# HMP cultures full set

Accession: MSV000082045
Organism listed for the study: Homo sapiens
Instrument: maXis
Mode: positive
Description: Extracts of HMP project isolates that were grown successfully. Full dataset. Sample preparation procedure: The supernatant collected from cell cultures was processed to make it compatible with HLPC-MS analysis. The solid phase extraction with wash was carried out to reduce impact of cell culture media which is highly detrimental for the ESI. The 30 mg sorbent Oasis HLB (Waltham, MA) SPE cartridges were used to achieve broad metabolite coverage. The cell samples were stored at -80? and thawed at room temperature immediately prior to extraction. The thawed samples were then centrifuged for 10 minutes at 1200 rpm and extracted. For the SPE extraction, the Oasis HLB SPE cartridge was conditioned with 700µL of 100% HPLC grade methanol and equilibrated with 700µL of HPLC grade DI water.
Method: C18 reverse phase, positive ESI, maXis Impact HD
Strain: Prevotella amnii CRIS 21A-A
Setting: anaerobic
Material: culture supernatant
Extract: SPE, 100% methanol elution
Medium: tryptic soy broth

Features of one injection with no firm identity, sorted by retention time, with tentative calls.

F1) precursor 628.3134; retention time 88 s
84.081 (4, C5H10N+), 104.052 (15, C4H10NS+), 129.101 (6, C6H13N2O+), 147.113 (11, C6H15N2O2+), 209.126 (6), 226.146 (3), 244.164 (15, C11H22N3O3+), 245.163 (4, C15H21N2O+), 314.112 (9), 628.311 (100, C27H46N7O8S+ precursor)
Result: C27H46N7O8S+; most likely C27H45N7O8S as [M+H]+. No structure assigned. Class: Polypeptides. A better scan would help confirm this.
Structure candidates for C27H45N7O8S [M+H]+, most likely first: CSCCC(NC(=O)C(C)NC(=O)C1CCC(=O)N1)C(=O)NC(C)C(=O)N1CCCC1C(=O)NC(CCCCN)C(=O)O (in silico) 0.16 | something else 0.84

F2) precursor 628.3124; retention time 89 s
84.083 (4), 104.049 (11, C7H6N+), 129.099 (4), 147.113 (7, C6H15N2O2+), 244.164 (29, C11H22N3O3+), 245.169 (5), 300.081 (3), 314.107 (4), 315.241 (4, C20H31N2O+), 628.315 (100, C27H46N7O8S+ precursor)
Result: C27H46N7O8S+; most likely C27H45N7O8S as [M+H]+. No structure assigned. Class: Polypeptides. A better scan would help confirm this.
Structure candidates for C27H45N7O8S [M+H]+, most likely first: CSCCC(NC(=O)C(C)NC(=O)C1CCC(=O)N1)C(=O)NC(C)C(=O)N1CCCC1C(=O)NC(CCCCN)C(=O)O (in silico) 0.16 | something else 0.84

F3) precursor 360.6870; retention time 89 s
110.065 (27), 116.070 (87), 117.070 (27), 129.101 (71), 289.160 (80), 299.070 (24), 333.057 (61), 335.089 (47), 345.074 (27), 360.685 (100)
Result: Fragments with one fitting formula: 117.070 C9H9+, 116.070 C5H10NO2+.

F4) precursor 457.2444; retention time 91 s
107.050 (7, C7H7O+), 136.074 (15), 155.081 (8, C7H11N2O2+), 169.134 (4, C9H17N2O+), 197.128 (47, C10H17N2O2+), 217.119 (4, C9H17N2O4+), 233.125 (4), 261.123 (100, C14H17N2O3+), 262.125 (14), 360.693 (6)
Result: Tentatively Mabetailiamide, CC(C)C1NC(=O)C2CCCN2C(=O)C(Cc2ccc(O)cc2)NC(=O)C2CCCN2C1=O or a related isomer (C24H32N4O5, [M+H]+). Class: Carboxylic acids and derivatives.
Structure candidates for C24H32N4O5 [M+H]+, most likely first: Mabetailiamide, CC(C)C1NC(=O)C2CCCN2C(=O)C(Cc2ccc(O)cc2)NC(=O)C2CCCN2C1=O 0.58 | something else 0.42

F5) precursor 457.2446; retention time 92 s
136.075 (22, C8H10NO+), 147.042 (3), 154.073 (11, C7H10N2O2+•), 155.081 (4), 197.129 (36, C10H17N2O2+), 198.130 (6), 233.127 (3), 261.124 (100, C14H17N2O3+), 262.126 (14), 360.686 (4)
Result: Tentatively Mabetailiamide, CC(C)C1NC(=O)C2CCCN2C(=O)C(Cc2ccc(O)cc2)NC(=O)C2CCCN2C1=O or a related isomer (C24H32N4O5, [M+H]+). Class: Carboxylic acids and derivatives.
Structure candidates for C24H32N4O5 [M+H]+, most likely first: Mabetailiamide, CC(C)C1NC(=O)C2CCCN2C(=O)C(Cc2ccc(O)cc2)NC(=O)C2CCCN2C1=O 0.59 | something else 0.41

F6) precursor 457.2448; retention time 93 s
107.049 (8, C7H7O+), 136.075 (15, C8H10NO+), 154.069 (6), 155.083 (6), 197.128 (32, C10H17N2O2+), 198.131 (4), 261.123 (100, C14H17N2O3+), 262.129 (12), 360.686 (9), 361.185 (4)
Result: Tentatively Mabetailiamide, CC(C)C1NC(=O)C2CCCN2C(=O)C(Cc2ccc(O)cc2)NC(=O)C2CCCN2C1=O or a related isomer (C24H32N4O5, [M+H]+). Class: Carboxylic acids and derivatives.
Structure candidates for C24H32N4O5 [M+H]+, most likely first: Mabetailiamide, CC(C)C1NC(=O)C2CCCN2C(=O)C(Cc2ccc(O)cc2)NC(=O)C2CCCN2C1=O 0.58 | something else 0.42

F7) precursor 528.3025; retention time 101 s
86.096 (35, C5H12N+), 171.113 (26, C8H15N2O2+), 183.149 (74, C10H19N2O+), 211.145 (34), 217.117 (100, C9H17N2O4+), 312.188 (81), 313.194 (29), 318.165 (72, C13H24N3O6+), 510.289 (23, C24H40N5O7+ (H2O lost)), 528.301 (91, C24H42N5O8+ precursor)
Result: Tentative composition C24H42N5O8+.
Structure candidates for C24H41N5O8 [M+H]+, most likely first: CC(C)CC(NC(=O)C1CCCN1C(=O)C(N)C(C)O)C(=O)NC(C(=O)N1CCCC1C(=O)O)C(C)O (in silico) 0.05 | CCC(C)C(NC(=O)CNC(=O)C(N)CC(C)C)C(=O)N1CCCC1C(=O)NC(CCC(=O)O)C(=O)O 0.04 | CCC(C)C(NC(=O)C(CCC(=O)O)NC(=O)C(CC(C)C)NC(=O)C1CCCN1)C(=O)NCC(=O)O (in silico) 0.03 | something else 0.88

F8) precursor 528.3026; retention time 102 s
86.099 (28), 128.074 (14), 183.148 (86, C10H19N2O+), 211.141 (46, C6H19N4O4+), 217.117 (59), 290.886 (15), 300.069 (13), 312.190 (100, C15H26N3O4+), 318.166 (36, C13H24N3O6+), 528.305 (62, C24H42N5O8+ precursor)
Result: Tentative composition C24H42N5O8+.

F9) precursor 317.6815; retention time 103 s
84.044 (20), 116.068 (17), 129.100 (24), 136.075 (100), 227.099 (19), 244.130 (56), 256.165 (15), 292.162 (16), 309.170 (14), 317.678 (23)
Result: Fragments with one fitting formula: 84.044 C4H6NO+.

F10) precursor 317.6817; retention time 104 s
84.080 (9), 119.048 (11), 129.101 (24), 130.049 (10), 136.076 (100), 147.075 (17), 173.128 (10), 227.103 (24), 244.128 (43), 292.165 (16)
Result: Fragments with one fitting formula: 84.080 C5H10N+.

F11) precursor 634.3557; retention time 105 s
84.079 (16), 129.101 (61), 130.051 (11, C5H8NO3+), 147.077 (16, C5H11N2O3+), 244.131 (85, C11H14N7+), 245.135 (27), 343.194 (9), 373.230 (8), 391.235 (23), 634.355 (100, C30H48N7O8+ precursor)
Result: Tentative composition C30H48N7O8+.
Structure candidates for C30H47N7O8 [M+H]+, most likely first: CC(C)CC(NC(=O)c1ccccc1)C(=O)NC(C)C(=O)NC(C)C(=O)NC(CCCCN)C(=O)NC(C)C(=O)NCC(=O)O 0.07 | CC(C)C(NC(=O)C(Cc1ccc(O)cc1)NC(=O)C(N)CCCCN)C(=O)N1CCCC1C(=O)NC(CCC(N)=O)C(=O)O (in silico) 0.05 | something else 0.88

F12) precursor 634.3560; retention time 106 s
84.085 (6), 127.086 (9, C6H11N2O+), 129.101 (29, C6H13N2O+), 147.077 (12), 244.128 (59, C10H18N3O4+), 292.163 (10), 343.200 (7, C20H27N2O3+), 343.222 (6), 391.233 (10), 634.355 (100, C30H48N7O8+ precursor)
Result: C30H48N7O8+; most likely C30H47N7O8 as [M+H]+. No structure assigned. Class: Carboxylic acids and derivatives. A better scan would help confirm this.
Structure candidates for C30H47N7O8 [M+H]+, most likely first: CC(C)C(NC(=O)C(CCCCN)NC(=O)C(N)Cc1ccc(O)cc1)C(=O)N1CCCC1C(=O)NC(CCC(N)=O)C(=O)O (in silico) 0.19 | CC(C)C(NC(=O)C(Cc1ccc(O)cc1)NC(=O)C(N)CCCCN)C(=O)N1CCCC1C(=O)NC(CCC(N)=O)C(=O)O (in silico) 0.03 | something else 0.78

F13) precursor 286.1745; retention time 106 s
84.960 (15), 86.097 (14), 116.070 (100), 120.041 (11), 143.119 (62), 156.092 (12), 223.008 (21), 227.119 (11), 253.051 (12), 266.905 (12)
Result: Composition C13H24N3O4+; not identified further. A better scan would help confirm this.

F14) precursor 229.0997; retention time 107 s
91.054 (5, C7H7+), 125.070 (42, C6H9N2O+), 151.078 (5, C6H15O2S+ (C4H2N2 lost)), 153.092 (7), 155.022 (6), 181.096 (100, C9H13N2O2+ (CH4S lost)), 195.027 (4), 202.073 (5), 204.965 (6), 229.101 (41, C10H17N2O2S+ precursor)
Result: C10H17N2O2S+; most likely C10H16N2O2S as [M+H]+. No structure assigned. Class: Carboxylic acids and derivatives. A better scan would help confirm this.
Structure candidates for C10H16N2O2S [M+H]+, most likely first: cyclo(methionylpropyl), CSCCC1NC(=O)C2CCCN2C1=O 0.20 | something else 0.80

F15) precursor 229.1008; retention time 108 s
82.066 (4), 84.044 (5, C4H6NO+), 86.096 (3), 104.054 (3), 125.070 (22, C6H9N2O+), 153.102 (6, C8H13N2O+ (C2H4OS lost)), 163.943 (3), 181.097 (100, C9H13N2O2+ (CH4S lost)), 182.099 (7), 229.100 (56, C10H17N2O2S+ precursor)
Result: Tentatively cyclo(methionylpropyl), CSCCC1NC(=O)C2CCCN2C1=O or a related isomer (C10H16N2O2S, [M+H]+).
Structure candidates for C10H16N2O2S [M+H]+, most likely first: cyclo(methionylpropyl), CSCCC1NC(=O)C2CCCN2C1=O 0.58 | something else 0.42

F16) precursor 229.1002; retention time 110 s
84.044 (3), 104.052 (1), 125.070 (22, C6H9N2O+), 126.073 (1), 153.064 (2), 153.100 (8), 181.096 (100, C9H13N2O2+ (CH4S lost)), 182.100 (8), 229.099 (52, C10H17N2O2S+ precursor)
Result: Tentatively cyclo(methionylpropyl), CSCCC1NC(=O)C2CCCN2C1=O or a related isomer (C10H16N2O2S, [M+H]+).
Structure candidates for C10H16N2O2S [M+H]+, most likely first: cyclo(methionylpropyl), CSCCC1NC(=O)C2CCCN2C1=O 0.60 | something else 0.40

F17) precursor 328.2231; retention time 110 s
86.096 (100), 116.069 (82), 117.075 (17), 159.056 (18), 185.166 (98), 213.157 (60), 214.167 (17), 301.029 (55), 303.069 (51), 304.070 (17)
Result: C16H30N3O4+; most likely C16H29N3O4 as [M+H]+. No structure assigned. Some main peaks are unassigned, so the spectrum may be mixed.

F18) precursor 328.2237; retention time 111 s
84.043 (9), 86.096 (50, C5H12N+), 116.070 (100, C5H10NO2+), 136.074 (21), 185.168 (65), 213.165 (29), 245.012 (11), 285.053 (11), 301.033 (28), 303.066 (10)
Result: C16H30N3O4+; most likely C16H29N3O4 as [M+H]+. No structure assigned. Class: Carboxylic acids and derivatives.
Structure candidates for C16H29N3O4 [M+H]+, most likely first: Ile-Val-Pro, CCC(C)C(N)C(=O)NC(C(=O)N1CCCC1C(=O)O)C(C)C 0.19 | Leu-Val-Pro, CC(C)CC(N)C(=O)NC(C(=O)N1CCCC1C(=O)O)C(C)C 0.14 | Val-Leu-Pro, CC(C)CC(NC(=O)C(N)C(C)C)C(=O)N1CCCC1C(=O)O 0.12 | Val-Ile-Pro, CCC(C)C(NC(=O)C(N)C(C)C)C(=O)N1CCCC1C(=O)O 0.10 | something else 0.45

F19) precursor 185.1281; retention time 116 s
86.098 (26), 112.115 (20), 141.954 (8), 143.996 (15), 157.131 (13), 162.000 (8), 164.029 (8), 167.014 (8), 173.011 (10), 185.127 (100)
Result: C9H17N2O2+; most likely C9H16N2O2 as [M+H]+. No structure assigned.

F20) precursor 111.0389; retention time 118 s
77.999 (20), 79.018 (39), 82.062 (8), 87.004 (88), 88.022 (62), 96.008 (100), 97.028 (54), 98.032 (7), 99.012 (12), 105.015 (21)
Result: No annotation.

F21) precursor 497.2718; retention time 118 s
86.094 (7), 127.088 (19), 133.062 (5), 155.084 (19), 178.134 (5, C10H16N3+), 230.113 (100, C9H16N3O4+), 231.114 (10), 268.169 (7, C18H22NO+), 409.781 (5), 497.271 (15, C22H37N6O7+ precursor)
Result: C22H37N6O7+; most likely C22H36N6O7 as [M+H]+. No structure assigned. Class: Polypeptides. A better scan would help confirm this.
Structure candidates for C22H36N6O7 [M+H]+, most likely first: CCC(C)C(NC(=O)C1CCCN1C(=O)CN)C(=O)N1CCCC1C(=O)NC(CC(N)=O)C(=O)O 0.19 | CCC(C)C(NC(=O)CNC(=O)C1CCCN1)C(=O)N1CCCC1C(=O)NC(CC(N)=O)C(=O)O (in silico) 0.03 | something else 0.78

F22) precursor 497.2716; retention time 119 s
127.085 (26), 155.077 (7), 196.056 (4), 213.088 (12), 230.115 (100), 231.116 (10), 240.169 (6, C12H22N3O2+), 268.180 (5, C17H22N3+), 440.261 (4), 497.273 (15, C22H37N6O7+ precursor)
Result: Tentatively CCC(C)C(NC(=O)C1CCCN1C(=O)CN)C(=O)N1CCCC1C(=O)NC(CC(N)=O)C(=O)O or a related isomer (C22H36N6O7, [M+H]+). Class: Polypeptides.
Structure candidates for C22H36N6O7 [M+H]+, most likely first: CCC(C)C(NC(=O)C1CCCN1C(=O)CN)C(=O)N1CCCC1C(=O)NC(CC(N)=O)C(=O)O 0.10 | CCC(C)C(NC(=O)CNC(=O)C1CCCN1)C(=O)N1CCCC1C(=O)NC(CC(N)=O)C(=O)O (in silico) 0.03 | something else 0.87

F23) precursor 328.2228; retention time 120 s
86.096 (44, C5H12N+), 116.070 (100, C5H10NO2+), 117.074 (4), 120.080 (19, C8H10N+), 185.164 (98, C10H21N2O+), 186.168 (11), 213.159 (70, C11H21N2O2+), 214.165 (10), 229.154 (8, C11H21N2O3+ (C5H9NO lost)), 230.156 (3)
Result: Tentatively Ile-Val-Pro, CCC(C)C(N)C(=O)NC(C(=O)N1CCCC1C(=O)O)C(C)C or a related isomer (C16H29N3O4, [M+H]+). Class: Carboxylic acids and derivatives.
Structure candidates for C16H29N3O4 [M+H]+, most likely first: Val-Leu-Pro, CC(C)CC(NC(=O)C(N)C(C)C)C(=O)N1CCCC1C(=O)O 0.29 | Val-Ile-Pro, CCC(C)C(NC(=O)C(N)C(C)C)C(=O)N1CCCC1C(=O)O 0.14 | Ile-Val-Pro, CCC(C)C(N)C(=O)NC(C(=O)N1CCCC1C(=O)O)C(C)C 0.06 | Leu-Val-Pro, CC(C)CC(N)C(=O)NC(C(=O)N1CCCC1C(=O)O)C(C)C 0.05 | something else 0.46

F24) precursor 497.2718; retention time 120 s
126.076 (3), 127.085 (17, C6H11N2O+), 133.054 (3), 155.082 (18, C7H11N2O2+), 230.113 (100, C9H16N3O4+), 231.117 (11), 240.170 (6, C12H22N3O2+), 250.154 (3), 268.147 (3), 497.273 (16, C22H37N6O7+ precursor)
Result: Tentatively CCC(C)C(NC(=O)C1CCCN1C(=O)CN)C(=O)N1CCCC1C(=O)NC(CC(N)=O)C(=O)O or a related isomer (C22H36N6O7, [M+H]+). Class: Polypeptides.
Structure candidates for C22H36N6O7 [M+H]+, most likely first: CCC(C)C(NC(=O)C1CCCN1C(=O)CN)C(=O)N1CCCC1C(=O)NC(CC(N)=O)C(=O)O 0.30 | CC(C)CC(NC(=O)C1CCCN1C(=O)CN)C(=O)N1CCCC1C(=O)NC(CC(N)=O)C(=O)O (in silico) 0.10 | something else 0.60

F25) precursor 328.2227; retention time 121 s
86.095 (61, C5H12N+), 116.070 (100, C5H10NO2+), 117.074 (10), 120.080 (48, C8H10N+), 121.084 (8), 185.163 (96, C10H21N2O+), 186.166 (16), 213.158 (56, C11H21N2O2+), 214.162 (14), 229.158 (8)
Result: Tentatively Ile-Val-Pro, CCC(C)C(N)C(=O)NC(C(=O)N1CCCC1C(=O)O)C(C)C or a related isomer (C16H29N3O4, [M+H]+). Class: Carboxylic acids and derivatives.
Structure candidates for C16H29N3O4 [M+H]+, most likely first: Val-Leu-Pro, CC(C)CC(NC(=O)C(N)C(C)C)C(=O)N1CCCC1C(=O)O 0.29 | Val-Ile-Pro, CCC(C)C(NC(=O)C(N)C(C)C)C(=O)N1CCCC1C(=O)O 0.14 | Ile-Val-Pro, CCC(C)C(N)C(=O)NC(C(=O)N1CCCC1C(=O)O)C(C)C 0.06 | Leu-Val-Pro, CC(C)CC(N)C(=O)NC(C(=O)N1CCCC1C(=O)O)C(C)C 0.05 | something else 0.46

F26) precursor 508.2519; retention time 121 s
83.060 (3, C4H7N2+), 86.096 (9, C5H12N+), 110.071 (32, C5H8N3+), 227.114 (9), 228.112 (2, C13H14N3O+), 391.210 (9), 419.203 (18, C19H27N6O5+ (C3H7NO2 lost)), 420.203 (3), 490.251 (2), 508.252 (100, C22H34N7O7+ precursor)
Result: C22H34N7O7+; most likely C22H33N7O7 as [M+H]+. No structure assigned. Class: Polypeptides.
Structure candidates for C22H33N7O7 [M+H]+, most likely first: CC(C)CC(NC(=O)CNC(=O)C1CCC(=O)N1)C(=O)NC(Cc1cnc[nH]1)C(=O)NC(C)C(=O)O (in silico) 0.07 | CCC(C)C(NC(=O)CNC(=O)C1CCC(=O)N1)C(=O)NC(Cc1cnc[nH]1)C(=O)NC(C)C(=O)O (in silico) 0.05 | something else 0.88

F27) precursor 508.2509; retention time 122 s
83.060 (2, C4H7N2+), 86.095 (5, C5H12N+), 110.070 (25, C5H8N3+), 111.072 (3), 227.113 (14), 340.201 (2, C20H26N3O2+), 391.212 (5), 419.201 (10, C19H27N6O5+ (C3H7NO2 lost)), 490.241 (2, C22H32N7O6+ (H2O lost)), 508.251 (100, C22H34N7O7+ precursor)
Result: C22H34N7O7+; most likely C22H33N7O7 as [M+H]+. No structure assigned. Class: Polypeptides.
Structure candidates for C22H33N7O7 [M+H]+, most likely first: CC(C)CC(NC(=O)CNC(=O)C1CCC(=O)N1)C(=O)NC(Cc1cnc[nH]1)C(=O)NC(C)C(=O)O (in silico) 0.12 | CCC(C)C(NC(=O)CNC(=O)C1CCC(=O)N1)C(=O)NC(Cc1cnc[nH]1)C(=O)NC(C)C(=O)O (in silico) 0.07 | something else 0.81

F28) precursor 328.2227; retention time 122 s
86.096 (60, C5H12N+), 87.099 (6), 116.070 (94, C5H10NO2+), 120.080 (100, C8H10N+), 121.084 (7), 182.078 (10), 185.165 (97, C10H21N2O+), 213.160 (54, C11H21N2O2+), 214.161 (8), 229.151 (7)
Result: Tentatively Ile-Val-Pro, CCC(C)C(N)C(=O)NC(C(=O)N1CCCC1C(=O)O)C(C)C or a related isomer (C16H29N3O4, [M+H]+). Class: Carboxylic acids and derivatives.
Structure candidates for C16H29N3O4 [M+H]+, most likely first: Leu-Val-Pro, CC(C)CC(N)C(=O)NC(C(=O)N1CCCC1C(=O)O)C(C)C 0.07 | Val-Leu-Pro, CC(C)CC(NC(=O)C(N)C(C)C)C(=O)N1CCCC1C(=O)O 0.05 | Ile-Val-Pro, CCC(C)C(N)C(=O)NC(C(=O)N1CCCC1C(=O)O)C(C)C 0.04 | something else 0.84

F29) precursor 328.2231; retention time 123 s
86.096 (55, C5H12N+), 116.069 (94, C5H10NO2+), 117.072 (7), 120.080 (63, C8H10N+), 185.165 (100, C10H21N2O+), 186.166 (8), 213.160 (30, C11H21N2O2+), 214.169 (6), 229.157 (7), 230.154 (6, C15H20NO+ (CH10N2O3 lost))
Result: Tentatively Ile-Val-Pro, CCC(C)C(N)C(=O)NC(C(=O)N1CCCC1C(=O)O)C(C)C or a related isomer (C16H29N3O4, [M+H]+). Class: Carboxylic acids and derivatives.
Structure candidates for C16H29N3O4 [M+H]+, most likely first: Leu-Val-Pro, CC(C)CC(N)C(=O)NC(C(=O)N1CCCC1C(=O)O)C(C)C 0.07 | Val-Leu-Pro, CC(C)CC(NC(=O)C(N)C(C)C)C(=O)N1CCCC1C(=O)O 0.05 | Ile-Val-Pro, CCC(C)C(N)C(=O)NC(C(=O)N1CCCC1C(=O)O)C(C)C 0.04 | something else 0.84

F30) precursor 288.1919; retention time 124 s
86.097 (83, C5H12N+), 120.078 (10), 128.104 (11), 129.103 (27), 130.065 (100, C9H8N+), 131.066 (13), 132.087 (14), 143.119 (14), 175.103 (9), 223.000 (14)
Result: C13H26N3O4+; most likely C13H25N3O4 as [M+H]+. No structure assigned. A better scan would help confirm this.
Structure candidates for C13H25N3O4 [M+H]+, most likely first: Gly-Val-Ile, CCC(C)C(NC(=O)C(NC(=O)CN)C(C)C)C(=O)O 0.06 | Gly-Ile-Val, CCC(C)C(NC(=O)CN)C(=O)NC(C(=O)O)C(C)C 0.04 | Gly-Val-Leu, CC(C)CC(NC(=O)C(NC(=O)CN)C(C)C)C(=O)O 0.04 | Gly-Leu-Val, CC(C)CC(NC(=O)CN)C(=O)NC(C(=O)O)C(C)C 0.04 | something else 0.82
